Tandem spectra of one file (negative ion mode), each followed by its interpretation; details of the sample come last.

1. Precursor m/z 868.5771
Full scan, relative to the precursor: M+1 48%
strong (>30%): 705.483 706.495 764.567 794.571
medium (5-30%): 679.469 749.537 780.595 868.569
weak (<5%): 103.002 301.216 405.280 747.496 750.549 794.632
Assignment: A weak lead: HexCer 37:2;O3, C43H81NO9, [M+CF3COO]-. Another ion of the same compound would help confirm this. Confidence 0.68. tR 113 s. Energy setting: 30.
Fragment ions: 868.569: C45H81F3NO11- (precursor) | 794.571: C43H79F3NO8- | 780.595: C43H81F3NO7- | 679.469: C37H66F3O7-

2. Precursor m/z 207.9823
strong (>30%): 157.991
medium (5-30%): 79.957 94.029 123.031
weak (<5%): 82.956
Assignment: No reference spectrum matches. No confident formula. The spectrum may be mixed. tR 121 s. Energy setting: 30.

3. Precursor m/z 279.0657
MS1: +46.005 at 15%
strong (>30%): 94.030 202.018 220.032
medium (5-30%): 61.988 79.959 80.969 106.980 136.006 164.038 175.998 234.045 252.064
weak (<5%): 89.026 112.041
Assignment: Ion formula probably C9H15N2O6S-. Confidence 0.76. tR 116 s. Energy setting: 30.
Fragment ions: 234.045: C8H12NO5S- | 202.018: C7H8NO4S- | 164.038: C5H10NO3S- | 136.006: C3H6NO3S- | 106.980: C2H3O3S- | 94.030: C5H4NO- | 89.026: C3H5O3-

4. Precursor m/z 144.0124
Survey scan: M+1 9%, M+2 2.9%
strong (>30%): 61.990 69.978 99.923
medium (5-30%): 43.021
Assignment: The ion is C5H6NO2S-. Another ion of the same compound would help confirm this. Much of the strong signal is not assigned to this ion. tR 119 s. Energy setting: 30.

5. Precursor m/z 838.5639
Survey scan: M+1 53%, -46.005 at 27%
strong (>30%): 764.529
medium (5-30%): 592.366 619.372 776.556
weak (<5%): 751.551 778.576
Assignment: Ion formula probably C46H81NO10P-. This scan alone may not settle the call. tR 119 s. Energy setting: 30.

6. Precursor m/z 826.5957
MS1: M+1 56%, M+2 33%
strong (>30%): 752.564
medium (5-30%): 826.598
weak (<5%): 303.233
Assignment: The ion is C46H85NO9P-. tR 116 s. Energy setting: 30.

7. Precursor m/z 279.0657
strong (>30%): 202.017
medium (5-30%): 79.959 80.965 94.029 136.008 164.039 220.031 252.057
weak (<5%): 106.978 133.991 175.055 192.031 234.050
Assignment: Ion formula probably C9H15N2O6S-. Confidence 0.76. tR 118 s. Energy setting: 30.
Fragment ions: 202.017: C7H8NO4S- | 164.039: C5H10NO3S- | 136.008: C3H6NO3S- | 94.029: C5H4NO- | 80.965: HO3S-

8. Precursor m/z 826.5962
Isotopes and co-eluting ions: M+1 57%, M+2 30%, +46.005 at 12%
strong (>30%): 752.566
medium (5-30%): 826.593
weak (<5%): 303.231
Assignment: The ion is C46H85NO9P-. tR 114 s. Energy setting: 30.

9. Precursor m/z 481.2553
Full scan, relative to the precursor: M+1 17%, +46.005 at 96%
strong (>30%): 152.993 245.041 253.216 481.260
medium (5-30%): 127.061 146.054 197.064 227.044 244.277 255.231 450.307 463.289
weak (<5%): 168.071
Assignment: Probably LPG 16:1, C22H43O9P, as [M-H]-. This scan alone may not settle the call. Confidence 0.78. tR 118 s. Energy setting: 30.
Fragment ions: 481.260: C22H42O9P- (precursor) | 255.231: C16H31O2- | 253.216: C16H29O2- | 245.041: C6H14O8P-

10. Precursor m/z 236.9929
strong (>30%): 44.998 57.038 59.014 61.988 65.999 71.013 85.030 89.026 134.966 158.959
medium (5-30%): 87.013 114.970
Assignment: Reads as inorganic or metal-containing ion. This scan alone may not settle the call. Confidence 0.78. The spectrum may be mixed. tR 120 s. Energy setting: 30.

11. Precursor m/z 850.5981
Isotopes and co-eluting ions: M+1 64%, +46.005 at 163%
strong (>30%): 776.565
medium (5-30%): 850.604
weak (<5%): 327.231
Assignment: The ion is C48H85NO9P-. tR 113 s. Energy setting: 30.

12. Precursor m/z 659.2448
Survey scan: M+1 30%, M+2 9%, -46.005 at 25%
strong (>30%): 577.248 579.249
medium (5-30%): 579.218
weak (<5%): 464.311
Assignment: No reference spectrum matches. Candidate ion formulas, none certain: C32H39N2O13- 0.13. tR 125 s. Energy setting: 30.

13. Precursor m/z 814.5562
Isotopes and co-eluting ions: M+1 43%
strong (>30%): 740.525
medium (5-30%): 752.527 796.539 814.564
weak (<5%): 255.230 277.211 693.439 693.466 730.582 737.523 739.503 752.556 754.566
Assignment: Ion C44H81NO10P-, likely [M+CH3COO]- of C42H78NO8P; structure open. Confidence 0.75. tR 121 s. Energy setting: 30.

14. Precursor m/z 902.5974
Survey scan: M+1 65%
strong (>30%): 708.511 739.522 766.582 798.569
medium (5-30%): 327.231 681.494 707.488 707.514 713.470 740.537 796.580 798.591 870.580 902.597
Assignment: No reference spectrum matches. No confident formula. Losses from the precursor: C6H10O5 to 740.537. tR 115 s. Energy setting: 30.

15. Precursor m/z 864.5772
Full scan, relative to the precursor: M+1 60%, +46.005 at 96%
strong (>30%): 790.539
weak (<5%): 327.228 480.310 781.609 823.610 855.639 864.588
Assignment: Probably PC 38:6, C46H80NO8P, as [M+CH3COO]-. Confidence 0.84. tR 112 s. Energy setting: 30.

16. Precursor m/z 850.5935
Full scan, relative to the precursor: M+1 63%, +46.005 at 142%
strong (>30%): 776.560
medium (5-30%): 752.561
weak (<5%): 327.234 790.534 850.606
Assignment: Probably PC O-38:6, C46H82NO7P, as [M+CH3COO]-. This scan alone may not settle the call. Confidence 0.82. tR 111 s. Energy setting: 30.
Fragment ions: 790.534: C45H77NO8P-

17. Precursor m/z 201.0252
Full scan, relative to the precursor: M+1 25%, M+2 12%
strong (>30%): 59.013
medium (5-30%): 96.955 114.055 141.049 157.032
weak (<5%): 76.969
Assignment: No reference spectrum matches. No confident formula. tR 125 s. Energy setting: 30.

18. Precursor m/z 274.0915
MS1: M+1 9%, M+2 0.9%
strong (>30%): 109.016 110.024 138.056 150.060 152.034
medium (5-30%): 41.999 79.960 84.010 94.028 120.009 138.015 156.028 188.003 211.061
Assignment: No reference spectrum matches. No confident formula. Losses from the precursor: C6H12O6 to 94.028. Small ions: 84.010 C3H2NO2-. tR 121 s. Energy setting: 30.

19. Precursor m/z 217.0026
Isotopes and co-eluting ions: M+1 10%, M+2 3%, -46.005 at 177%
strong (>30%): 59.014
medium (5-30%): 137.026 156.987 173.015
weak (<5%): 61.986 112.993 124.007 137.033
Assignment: Ion formula probably C4H9O8S-. Another ion of the same compound would help confirm this. Confidence 0.76. tR 119 s. Energy setting: 30.
Fragment ions: 59.014: C2H3O2-

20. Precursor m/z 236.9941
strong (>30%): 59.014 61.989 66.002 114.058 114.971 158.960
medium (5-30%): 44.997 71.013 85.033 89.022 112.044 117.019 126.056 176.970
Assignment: Reads as inorganic or metal-containing ion. This scan alone may not settle the call. Confidence 0.77. The spectrum may be mixed. tR 121 s. Energy setting: 30.

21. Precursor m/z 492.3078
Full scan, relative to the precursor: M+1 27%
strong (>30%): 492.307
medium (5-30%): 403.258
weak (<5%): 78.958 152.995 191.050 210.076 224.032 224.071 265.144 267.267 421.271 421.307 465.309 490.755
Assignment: Ion C24H47NO7P-, likely [M-H]- of C24H48NO7P; structure open. This scan alone may not settle the call. Confidence 0.75. tR 124 s. Energy setting: 30.
Fragment ions: 492.307: C24H47NO7P- (precursor) | 421.307: C22H46O5P- | 421.271: C21H42O6P- | 403.258: C21H40O5P- | 267.267: C18H35O- | 265.144: C15H21O4- | 224.032: C6H11NO6P- | 210.076: C10H12NO4- | 152.995: C3H6O5P- | 78.958: O3P-
Ranked candidates for C24H48NO7P [M-H]-: CCCCCCCCCCCCCCCCC=COCC(O)COP(=O)(O)OCCNC=O (in silico): 0.13 | something else: 0.87

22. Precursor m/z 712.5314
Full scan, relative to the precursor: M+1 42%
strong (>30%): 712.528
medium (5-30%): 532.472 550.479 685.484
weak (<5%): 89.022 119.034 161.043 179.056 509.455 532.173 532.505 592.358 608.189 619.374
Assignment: Ion C40H74NO9-, likely [M-H]- of C40H75NO9; structure open. This scan alone may not settle the call. Confidence 0.92. tR 112 s. Energy setting: 30.
Fragment ions: 712.528: C40H74NO9- (precursor) | 550.479: C34H64NO4- | 532.505: C35H66NO2- | 532.472: C34H62NO3- | 509.455: C32H61O4- | 179.056: C6H11O6- | 119.034: C4H7O4-

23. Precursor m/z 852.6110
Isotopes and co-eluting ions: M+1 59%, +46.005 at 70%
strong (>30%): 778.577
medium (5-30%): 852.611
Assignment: Probably PC O-38:5, C46H84NO7P, as [M+CH3COO]-. Confidence 0.78. tR 116 s. Energy setting: 30.

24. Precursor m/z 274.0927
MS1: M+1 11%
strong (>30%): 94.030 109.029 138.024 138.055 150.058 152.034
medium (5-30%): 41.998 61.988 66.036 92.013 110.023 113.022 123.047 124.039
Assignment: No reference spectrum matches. No confident formula. Losses from the precursor: C6H12O6 to 94.030. Small ions: 66.036 C4H4N-. tR 124 s. Energy setting: 30.

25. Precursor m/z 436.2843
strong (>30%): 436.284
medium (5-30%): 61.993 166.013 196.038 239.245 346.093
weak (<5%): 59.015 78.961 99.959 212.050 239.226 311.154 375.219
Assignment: The ion is C21H43NO6P-. This scan alone may not settle the call. tR 124 s. Energy setting: 30.

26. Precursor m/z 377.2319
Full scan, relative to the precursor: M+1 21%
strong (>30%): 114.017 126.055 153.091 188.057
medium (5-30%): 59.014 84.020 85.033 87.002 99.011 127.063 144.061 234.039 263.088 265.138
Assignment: Ion formula probably C22H33O5-. This scan alone may not settle the call. Much of the strong signal is not assigned to this ion. tR 125 s. Energy setting: 30.

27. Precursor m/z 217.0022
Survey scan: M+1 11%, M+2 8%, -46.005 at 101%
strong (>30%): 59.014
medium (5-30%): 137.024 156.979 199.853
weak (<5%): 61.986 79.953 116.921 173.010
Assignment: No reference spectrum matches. Candidate ion formulas, none certain: C7H6ClN2O4- 0.39. Small ions: 59.014 C2H3O2-. tR 120 s. Energy setting: 30.

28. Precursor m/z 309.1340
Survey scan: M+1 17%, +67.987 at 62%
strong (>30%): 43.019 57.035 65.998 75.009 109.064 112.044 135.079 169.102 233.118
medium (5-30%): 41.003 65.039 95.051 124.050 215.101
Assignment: Ion formula probably C16H21O6-. Confidence 0.84. tR 118 s. Energy setting: 30.
Fragment ions: 233.118: C14H17O3- | 169.102: C13H13- | 95.051: C6H7O- | 75.009: C2H3O3- | 65.039: C5H5- | 57.035: C3H5O- | 43.019: C2H3O- | 41.003: C2HO-
Ranked candidates for C15H20O4 [M+HCOO]-: C=C1C(=O)OC2CC(C)C(C(O)CC(C)=O)=CCC12: 0.12 | something else: 0.88

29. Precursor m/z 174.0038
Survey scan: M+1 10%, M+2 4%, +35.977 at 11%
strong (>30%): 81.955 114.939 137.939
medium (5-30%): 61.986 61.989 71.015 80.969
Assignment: Reads as inorganic or metal-containing ion. Confidence 0.80. tR 122 s. Energy setting: 30.

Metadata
MS platform: ABI Sciex 6600 TripleTOF
Method: HILIC, negative mode
Run type: pooled QC
Sample: material: Holobiont; sample source: holobiont; chromatography: HILIC; ACQUITY UPLC BEH Amide (100 x 2.1mm,1.7um)
Title: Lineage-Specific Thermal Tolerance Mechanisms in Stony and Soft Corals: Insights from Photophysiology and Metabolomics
